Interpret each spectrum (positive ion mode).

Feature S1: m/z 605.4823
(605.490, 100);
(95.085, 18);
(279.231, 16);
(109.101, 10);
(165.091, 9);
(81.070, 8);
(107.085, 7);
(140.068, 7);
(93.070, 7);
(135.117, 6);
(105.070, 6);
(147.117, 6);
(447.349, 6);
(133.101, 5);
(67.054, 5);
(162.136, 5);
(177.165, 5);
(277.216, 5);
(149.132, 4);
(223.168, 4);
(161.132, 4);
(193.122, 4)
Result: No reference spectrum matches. Formula: undetermined. By mass alone: 161.132 C12H17+, 149.132 C11H17+, 147.117 C11H15+, 135.117 C10H15+, 133.101 C10H13+, 109.101 C8H13+, 107.085 C8H11+, 105.070 C8H9+, 95.085 C7H11+, 93.070 C7H9+, 81.070 C6H9+, 67.054 C5H7+. Retention time: 296 s.

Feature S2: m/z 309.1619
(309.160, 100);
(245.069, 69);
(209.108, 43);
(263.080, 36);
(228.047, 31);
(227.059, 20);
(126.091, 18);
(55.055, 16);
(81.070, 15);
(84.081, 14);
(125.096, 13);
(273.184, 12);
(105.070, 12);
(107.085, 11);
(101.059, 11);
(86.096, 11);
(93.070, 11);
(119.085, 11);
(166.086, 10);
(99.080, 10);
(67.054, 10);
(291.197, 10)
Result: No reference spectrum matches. Formula: undetermined. By mass alone: 119.085 C9H11+, 107.085 C8H11+, 105.070 C8H9+, 93.070 C7H9+, 86.096 C5H12N+, 84.081 C5H10N+, 81.070 C6H9+, 67.054 C5H7+, 55.055 C4H7+. Commonly read as 86.096 (leucine or isoleucine immonium), 84.081 (lysine or pipecolate immonium), though other structures fit. Retention time: 166 s.

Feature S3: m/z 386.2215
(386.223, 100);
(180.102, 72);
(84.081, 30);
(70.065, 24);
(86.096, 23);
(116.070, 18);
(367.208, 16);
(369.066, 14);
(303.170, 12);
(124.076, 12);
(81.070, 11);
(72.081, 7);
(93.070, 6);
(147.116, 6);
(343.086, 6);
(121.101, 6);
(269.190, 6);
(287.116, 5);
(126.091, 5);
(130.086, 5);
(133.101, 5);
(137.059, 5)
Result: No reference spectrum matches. Formula: undetermined. By mass alone: 147.116 C11H15+, 133.101 C10H13+, 121.101 C9H13+, 116.070 C5H10NO2+, 93.070 C7H9+, 86.096 C5H12N+, 84.081 C5H10N+, 81.070 C6H9+, 72.081 C4H10N+, 70.065 C4H8N+. Commonly read as 86.096 (leucine or isoleucine immonium), 84.081 (lysine or pipecolate immonium), 70.065 (proline immonium), though other structures fit. Retention time: 174 s.

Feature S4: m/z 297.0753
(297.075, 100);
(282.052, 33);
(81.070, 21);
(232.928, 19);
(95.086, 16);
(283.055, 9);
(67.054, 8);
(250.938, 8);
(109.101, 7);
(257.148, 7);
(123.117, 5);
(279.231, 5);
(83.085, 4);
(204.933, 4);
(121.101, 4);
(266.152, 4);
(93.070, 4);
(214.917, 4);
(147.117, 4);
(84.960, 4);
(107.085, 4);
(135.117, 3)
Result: Ion formula probably C17H13O5+. Retention time: 260 s.

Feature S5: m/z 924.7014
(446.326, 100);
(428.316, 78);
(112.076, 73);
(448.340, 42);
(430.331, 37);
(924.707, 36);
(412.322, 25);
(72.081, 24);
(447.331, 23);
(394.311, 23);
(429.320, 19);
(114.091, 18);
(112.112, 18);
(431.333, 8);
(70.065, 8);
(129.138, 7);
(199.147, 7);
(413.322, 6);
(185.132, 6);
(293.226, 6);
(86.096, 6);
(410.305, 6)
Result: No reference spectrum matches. Formula: undetermined. By mass alone: 129.138 C7H17N2+, 112.112 C7H14N+, 86.096 C5H12N+, 72.081 C4H10N+, 70.065 C4H8N+. Retention time: 257 s.

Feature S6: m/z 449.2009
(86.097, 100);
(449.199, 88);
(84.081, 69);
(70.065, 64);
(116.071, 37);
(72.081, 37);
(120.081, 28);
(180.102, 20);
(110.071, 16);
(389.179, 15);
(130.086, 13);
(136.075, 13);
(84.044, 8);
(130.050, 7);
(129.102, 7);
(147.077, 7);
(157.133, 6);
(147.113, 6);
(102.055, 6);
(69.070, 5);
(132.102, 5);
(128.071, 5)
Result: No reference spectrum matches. Formula: undetermined. Mass differences fit C2H4O2 to 389.179. By mass alone: 147.113 C6H15N2O2+, 130.050 C5H8NO3+, 120.081 C8H10N+, 116.071 C5H10NO2+, 110.071 C5H8N3+, 102.055 C4H8NO2+, 86.097 C5H12N+, 84.081 C5H10N+, 84.044 C4H6NO+, 72.081 C4H10N+, 70.065 C4H8N+. Commonly read as 120.081 (phenylalanine immonium), 110.071 (histidine immonium), 86.097 (leucine or isoleucine immonium), though other structures fit. Retention time: 148 s.

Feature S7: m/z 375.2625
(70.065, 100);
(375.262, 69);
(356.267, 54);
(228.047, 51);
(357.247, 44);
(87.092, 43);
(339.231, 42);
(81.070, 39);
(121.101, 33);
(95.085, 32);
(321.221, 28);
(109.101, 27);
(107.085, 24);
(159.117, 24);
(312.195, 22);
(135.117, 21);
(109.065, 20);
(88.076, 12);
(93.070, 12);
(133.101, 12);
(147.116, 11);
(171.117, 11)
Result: Ion formula C22H35N2O3+; adduct and structure open. This scan alone may not settle the call. Retention time: 218 s.
Peak assignments: 375.262 precursor | 312.195 C20H26NO2+ (loss of C2H9NO) | 171.117 C13H15+ | 159.117 C12H15+ | 147.116 C11H15+ | 135.117 C10H15+ | 133.101 C10H13+ | 121.101 C9H13+ | 109.101 C8H13+ | 109.065 C7H9O+ | 107.085 C8H11+ | 95.085 C7H11+ | 93.070 C7H9+ | 88.076 C4H10NO+ | 87.092 C4H11N2+ | 81.070 C6H9+ | 70.065 C4H8N+

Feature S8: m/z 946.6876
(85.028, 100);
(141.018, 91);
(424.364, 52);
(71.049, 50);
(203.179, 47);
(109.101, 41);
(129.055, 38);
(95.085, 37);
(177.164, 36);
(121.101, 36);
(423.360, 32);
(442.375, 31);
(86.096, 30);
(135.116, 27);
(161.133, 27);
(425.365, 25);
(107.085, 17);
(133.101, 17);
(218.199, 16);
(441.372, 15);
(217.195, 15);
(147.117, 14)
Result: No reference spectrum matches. Formula: undetermined. By mass alone: 161.133 C12H17+, 147.117 C11H15+, 135.116 C10H15+, 133.101 C10H13+, 121.101 C9H13+, 109.101 C8H13+, 107.085 C8H11+, 95.085 C7H11+, 86.096 C5H12N+, 85.028 C4H5O2+, 71.049 C4H7O+. Commonly read as 86.096 (leucine or isoleucine immonium), though other structures fit. Retention time: 258 s.

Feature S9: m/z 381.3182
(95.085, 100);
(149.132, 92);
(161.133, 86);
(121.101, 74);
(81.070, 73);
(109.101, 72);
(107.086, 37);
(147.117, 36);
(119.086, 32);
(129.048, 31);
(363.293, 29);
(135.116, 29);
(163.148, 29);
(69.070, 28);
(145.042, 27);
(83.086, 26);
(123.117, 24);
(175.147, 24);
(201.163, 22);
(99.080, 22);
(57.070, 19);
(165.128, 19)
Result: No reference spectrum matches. Formula: undetermined. By mass alone: 165.128 C11H17O+, 163.148 C12H19+, 161.133 C12H17+, 149.132 C11H17+, 147.117 C11H15+, 135.116 C10H15+, 123.117 C9H15+, 121.101 C9H13+, 119.086 C9H11+, 109.101 C8H13+, 107.086 C8H11+, 95.085 C7H11+, 83.086 C6H11+, 81.070 C6H9+, 69.070 C5H9+, 57.070 C4H9+. Retention time: 309 s.

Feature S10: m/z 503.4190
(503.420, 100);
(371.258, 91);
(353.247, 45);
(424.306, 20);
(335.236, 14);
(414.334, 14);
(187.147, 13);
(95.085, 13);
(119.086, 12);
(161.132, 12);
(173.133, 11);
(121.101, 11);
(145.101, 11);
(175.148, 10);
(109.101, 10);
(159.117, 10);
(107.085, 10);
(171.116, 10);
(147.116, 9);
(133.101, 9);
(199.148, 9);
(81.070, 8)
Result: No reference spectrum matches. Formula candidates: C31H55N2O3+ (68% of fragment height). The first would be C31H54N2O3 as [M+H]+. If C31H55N2O3+: assigned ions: 414.334 C27H44NO2+, 199.148 C15H19+, 187.147 C14H19+, 175.148 C13H19+, 173.133 C13H17+, 171.116 C13H15+, 161.132 C12H17+, 159.117 C12H15+, 147.116 C11H15+, 145.101 C11H13+, 133.101 C10H13+, 121.101 C9H13+, 119.086 C9H11+, 109.101 C8H13+, 107.085 C8H11+, 95.085 C7H11+, 81.070 C6H9+. Retention time: 245 s.

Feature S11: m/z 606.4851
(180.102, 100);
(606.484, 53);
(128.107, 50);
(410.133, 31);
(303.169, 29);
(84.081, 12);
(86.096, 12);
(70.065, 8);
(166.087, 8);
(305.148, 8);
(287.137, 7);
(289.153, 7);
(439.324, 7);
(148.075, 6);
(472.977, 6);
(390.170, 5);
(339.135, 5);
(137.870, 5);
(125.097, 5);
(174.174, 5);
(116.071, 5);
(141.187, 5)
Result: C35H64N3O5+; most likely C35H63N3O5 as [M+H]+. No structure assigned. Likely class: Steroids and steroid derivatives. This scan alone may not settle the call. Retention time: 222 s.
Peak assignments: 606.484 precursor | 305.148 C16H21N2O4+ | 303.169 C17H23N2O3+ | 289.153 C16H21N2O3+ | 287.137 C16H19N2O3+ | 180.102 C10H14NO2+ | 166.087 C9H12NO2+ | 148.075 C9H10NO+ | 128.107 C7H14NO+ | 125.097 C8H13O+ | 116.071 C5H10NO2+ | 86.096 C5H12N+ | 84.081 C5H10N+ | 70.065 C4H8N+

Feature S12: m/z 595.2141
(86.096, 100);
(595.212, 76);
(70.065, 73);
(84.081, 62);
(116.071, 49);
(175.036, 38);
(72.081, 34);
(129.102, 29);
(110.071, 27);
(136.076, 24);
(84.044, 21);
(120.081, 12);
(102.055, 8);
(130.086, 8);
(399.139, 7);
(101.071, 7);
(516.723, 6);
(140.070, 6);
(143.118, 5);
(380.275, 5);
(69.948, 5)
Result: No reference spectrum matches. Formula: undetermined. By mass alone: 120.081 C8H10N+, 116.071 C5H10NO2+, 102.055 C4H8NO2+, 101.071 C4H9N2O+, 86.096 C5H12N+, 84.081 C5H10N+, 84.044 C4H6NO+, 72.081 C4H10N+, 70.065 C4H8N+. Commonly read as 86.096 (leucine or isoleucine immonium), 84.081 (lysine or pipecolate immonium), 84.044 (glutamate or glutamine fragment), though other structures fit. Retention time: 158 s.

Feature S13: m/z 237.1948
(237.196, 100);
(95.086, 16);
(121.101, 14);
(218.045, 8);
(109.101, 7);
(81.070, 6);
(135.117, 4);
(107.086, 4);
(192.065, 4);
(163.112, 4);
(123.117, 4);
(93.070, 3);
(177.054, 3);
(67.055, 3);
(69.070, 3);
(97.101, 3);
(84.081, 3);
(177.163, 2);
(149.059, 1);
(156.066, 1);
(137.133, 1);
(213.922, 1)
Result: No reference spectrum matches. Formula: undetermined. By mass alone: 137.133 C10H17+, 135.117 C10H15+, 123.117 C9H15+, 121.101 C9H13+, 109.101 C8H13+, 107.086 C8H11+, 97.101 C7H13+, 95.086 C7H11+, 93.070 C7H9+, 84.081 C5H10N+, 81.070 C6H9+, 69.070 C5H9+, 67.055 C5H7+. Commonly read as 84.081 (lysine or pipecolate immonium), though other structures fit. Retention time: 159 s.

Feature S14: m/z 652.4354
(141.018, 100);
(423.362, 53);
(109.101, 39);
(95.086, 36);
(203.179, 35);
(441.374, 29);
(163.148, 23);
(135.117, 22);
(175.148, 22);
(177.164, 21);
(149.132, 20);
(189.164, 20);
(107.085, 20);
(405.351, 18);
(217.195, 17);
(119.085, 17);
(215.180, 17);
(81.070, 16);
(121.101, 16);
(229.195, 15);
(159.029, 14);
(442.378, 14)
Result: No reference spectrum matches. Formula candidates: C43H58NO4+ (100% of fragment height). By mass alone: 163.148 C12H19+, 149.132 C11H17+, 135.117 C10H15+, 121.101 C9H13+, 119.085 C9H11+, 109.101 C8H13+, 107.085 C8H11+, 95.086 C7H11+, 81.070 C6H9+. Retention time: 287 s.

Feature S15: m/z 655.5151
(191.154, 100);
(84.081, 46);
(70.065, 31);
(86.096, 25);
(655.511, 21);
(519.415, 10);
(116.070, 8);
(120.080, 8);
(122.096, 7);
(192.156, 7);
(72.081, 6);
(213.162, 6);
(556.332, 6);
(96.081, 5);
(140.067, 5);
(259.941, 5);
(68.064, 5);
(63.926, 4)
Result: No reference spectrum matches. Formula candidates: C39H67N4O4+ (73% of fragment height). By mass alone: 122.096 C8H12N+, 120.080 C8H10N+, 116.070 C5H10NO2+, 96.081 C6H10N+, 86.096 C5H12N+, 84.081 C5H10N+, 72.081 C4H10N+, 70.065 C4H8N+. Commonly read as 86.096 (leucine or isoleucine immonium), 84.081 (lysine or pipecolate immonium), 70.065 (proline immonium), though other structures fit. Retention time: 201 s.

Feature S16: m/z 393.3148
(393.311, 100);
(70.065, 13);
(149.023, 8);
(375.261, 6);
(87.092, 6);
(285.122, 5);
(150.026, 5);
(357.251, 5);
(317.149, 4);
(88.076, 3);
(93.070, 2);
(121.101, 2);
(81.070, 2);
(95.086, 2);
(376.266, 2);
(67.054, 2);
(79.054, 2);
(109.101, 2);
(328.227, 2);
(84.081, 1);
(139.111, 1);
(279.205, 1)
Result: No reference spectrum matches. Formula: undetermined. By mass alone: 121.101 C9H13+, 109.101 C8H13+, 95.086 C7H11+, 93.070 C7H9+, 88.076 C4H10NO+, 87.092 C4H11N2+, 84.081 C5H10N+, 81.070 C6H9+, 79.054 C6H7+, 70.065 C4H8N+, 67.054 C5H7+. Commonly read as 70.065 (proline immonium), though other structures fit. Retention time: 213 s.

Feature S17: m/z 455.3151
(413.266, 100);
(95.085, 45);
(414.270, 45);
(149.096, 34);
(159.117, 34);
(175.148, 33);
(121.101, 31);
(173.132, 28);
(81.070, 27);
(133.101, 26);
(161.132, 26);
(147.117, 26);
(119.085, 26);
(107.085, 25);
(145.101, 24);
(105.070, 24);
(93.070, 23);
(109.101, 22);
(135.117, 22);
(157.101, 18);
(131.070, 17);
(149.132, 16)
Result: Ion formula probably C29H43O4+. This scan alone may not settle the call. Retention time: 227 s.
Peak assignments: 413.266 C26H37O4+ (loss of C3H6) | 175.148 C13H19+ | 173.132 C13H17+ | 161.132 C12H17+ | 159.117 C12H15+ | 157.101 C12H13+ | 149.132 C11H17+ | 149.096 C10H13O+ | 147.117 C11H15+ | 145.101 C11H13+ | 135.117 C10H15+ | 133.101 C10H13+ | 131.070 C6H11O3+ | 121.101 C9H13+ | 119.085 C9H11+ | 109.101 C8H13+ | 107.085 C8H11+ | 105.070 C8H9+ | 95.085 C7H11+ | 93.070 C7H9+ | 81.070 C6H9+

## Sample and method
Species: Mus musculus
MS platform: Q Exactive
Material: feces
Method: C18 UHPLC, Q Exactive, positive mode
Strain: C57BL/6N
Dataset: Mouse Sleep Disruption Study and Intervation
